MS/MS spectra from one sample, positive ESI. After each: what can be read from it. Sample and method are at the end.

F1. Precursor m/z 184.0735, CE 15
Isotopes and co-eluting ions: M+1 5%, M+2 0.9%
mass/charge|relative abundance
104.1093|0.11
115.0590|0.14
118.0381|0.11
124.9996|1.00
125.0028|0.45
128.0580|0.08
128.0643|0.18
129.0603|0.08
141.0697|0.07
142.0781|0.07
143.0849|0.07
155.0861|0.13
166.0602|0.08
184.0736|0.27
The ion is C5H15NO4P+. This scan alone may not settle the call. Eluted at 13.0 min.

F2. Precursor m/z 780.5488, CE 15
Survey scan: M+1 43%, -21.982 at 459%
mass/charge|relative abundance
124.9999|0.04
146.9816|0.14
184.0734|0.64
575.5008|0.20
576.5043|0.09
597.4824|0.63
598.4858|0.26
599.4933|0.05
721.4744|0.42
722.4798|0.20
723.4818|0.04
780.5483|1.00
Tentative composition C42H80NNaO8P+. Likely class: Glycerophospholipids. Eluted at 13.1 min.
Peaks: 780.5483 = precursor; 721.4744 = C39H71NaO8P+ (loss of C3H9N); 146.9816 = C2H5NaO4P+

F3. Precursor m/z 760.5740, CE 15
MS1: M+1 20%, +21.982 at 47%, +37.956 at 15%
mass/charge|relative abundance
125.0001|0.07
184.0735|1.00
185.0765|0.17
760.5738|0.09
A weak lead: PC 34:2, C42H80NO8P, [M+H]+. The selected precursor is its M+2 isotope peak. Eluted at 13.2 min.

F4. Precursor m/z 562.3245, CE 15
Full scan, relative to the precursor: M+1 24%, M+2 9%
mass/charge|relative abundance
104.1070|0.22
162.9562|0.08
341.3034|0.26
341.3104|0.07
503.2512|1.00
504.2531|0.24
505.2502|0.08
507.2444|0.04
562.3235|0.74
Probably LPC 18:0, C26H54NO7P, as [M+K]+. Eluted at 13.4 min.
Peaks: 562.3235 = precursor; 503.2512 = C23H45KO7P+ (loss of C3H9N); 341.3034 = C21H41O3+; 162.9562 = C2H5KO4P+; 104.1070 = C5H14NO+

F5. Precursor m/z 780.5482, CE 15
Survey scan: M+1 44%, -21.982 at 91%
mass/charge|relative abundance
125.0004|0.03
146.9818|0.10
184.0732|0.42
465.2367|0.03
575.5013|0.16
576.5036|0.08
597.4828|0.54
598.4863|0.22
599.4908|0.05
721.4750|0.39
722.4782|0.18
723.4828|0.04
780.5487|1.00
Ion C42H80NNaO8P+, likely [M+Na]+ of C42H80NO8P; structure open. Likely class: Glycerophospholipids. Eluted at 13.5 min.
Peaks: 780.5487 = precursor; 721.4750 = C39H71NaO8P+ (loss of C3H9N); 465.2367 = C23H39NaO6P+; 146.9818 = C2H5NaO4P+

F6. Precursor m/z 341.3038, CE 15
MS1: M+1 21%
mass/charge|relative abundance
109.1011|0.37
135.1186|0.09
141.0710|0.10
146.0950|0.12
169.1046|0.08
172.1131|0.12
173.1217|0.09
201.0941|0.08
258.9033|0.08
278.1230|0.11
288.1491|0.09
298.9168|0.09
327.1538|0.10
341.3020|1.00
Tentative composition C21H41O3+. Eluted at 13.6 min.

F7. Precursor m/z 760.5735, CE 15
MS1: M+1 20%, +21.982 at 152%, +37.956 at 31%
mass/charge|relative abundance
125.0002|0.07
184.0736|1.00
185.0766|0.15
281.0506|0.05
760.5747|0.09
Probably PC 34:2, C42H80NO8P, as [M+H]+. The selected precursor is its M+2 isotope peak. Eluted at 13.8 min.

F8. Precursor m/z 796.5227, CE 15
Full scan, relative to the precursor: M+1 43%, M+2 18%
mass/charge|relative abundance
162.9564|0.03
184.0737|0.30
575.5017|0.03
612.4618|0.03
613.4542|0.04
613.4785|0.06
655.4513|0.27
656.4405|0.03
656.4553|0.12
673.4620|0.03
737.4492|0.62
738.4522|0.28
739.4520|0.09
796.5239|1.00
A weak lead: PC 34:2, C42H80NO8P, [M+K]+. This ion alone may not settle the call. Eluted at 13.9 min.
Peaks: 796.5239 = precursor; 737.4492 = C39H71KO8P+ (loss of C3H9N); 673.4620 = C35H71KO7P+; 656.4405 = C34H68KNO6P+; 575.5017 = C37H67O4+; 162.9564 = C2H5KO4P+

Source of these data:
MS platform: Waters SYNAPT G2-S
